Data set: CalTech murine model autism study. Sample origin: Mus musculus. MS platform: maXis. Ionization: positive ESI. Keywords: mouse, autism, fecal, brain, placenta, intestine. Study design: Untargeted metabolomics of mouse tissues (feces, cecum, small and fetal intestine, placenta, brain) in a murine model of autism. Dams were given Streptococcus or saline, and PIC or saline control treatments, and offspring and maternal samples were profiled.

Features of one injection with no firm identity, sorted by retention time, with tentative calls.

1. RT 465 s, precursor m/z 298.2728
[[257.2469, 100] "C16H33O2+ (loss of C2H3N)", [275.2575, 49], [239.2357, 44] "C16H31O+ (loss of C2H5NO)", [258.2514, 16], [83.0839, 10], [97.1024, 6], [240.2382, 5], [109.1027, 5], [103.0753, 4] "C5H11O2+", [276.2644, 4], [85.1002, 4] "C6H13+", [123.1170, 4] "C9H15+", [221.2231, 4], [97.0641, 4], [187.1722, 3], [89.0583, 3], [107.0831, 3], [137.1357, 3], [117.0911, 2], [296.2982, 2], [114.1363, 2], [111.1186, 2], [135.1155, 2]]
Annotation: The ion is C18H36NO2+. A better scan would help confirm this. Confidence 0.92.

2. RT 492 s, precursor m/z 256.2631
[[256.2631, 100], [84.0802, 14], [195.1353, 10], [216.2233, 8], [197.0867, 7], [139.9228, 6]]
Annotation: The ion is C16H34NO+.

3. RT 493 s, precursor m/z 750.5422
[[184.0725, 100] "C5H15NO4P+", [750.5397, 40] "C43H77NO7P+ precursor", [747.5906, 31], [577.5203, 25] "C40H67NO+•", [364.2667, 16], [605.5547, 14], [185.0742, 14], [359.2578, 14] "C23H35O3+", [746.6016, 13], [606.5532, 12], [748.5992, 11], [578.5093, 10] "C36H68NO4+", [611.5316, 10], [747.5143, 10], [146.9855, 9], [612.5436, 8], [577.4612, 8], [385.2687, 8] "C18H42O6P+", [389.3007, 8], [549.4814, 7], [571.4800, 7] "C34H68O4P+", [609.5193, 7], [124.9964, 7], [572.4867, 7], [390.2865, 6], [607.5644, 6] "C39H75O4+", [746.5573, 6], [484.2865, 5], [349.0892, 5], [482.2630, 5] "C25H41NO6P+", [609.4607, 5] "C36H66O5P+", [367.9240, 5], [392.2840, 5], [85.0598, 5], [129.0533, 5] "C6H9O3+", [389.3377, 5]]
Annotation: Best ion formula, uncertain: C43H77NO7P+. Likely class: Glycerophospholipids. Confidence 0.75.
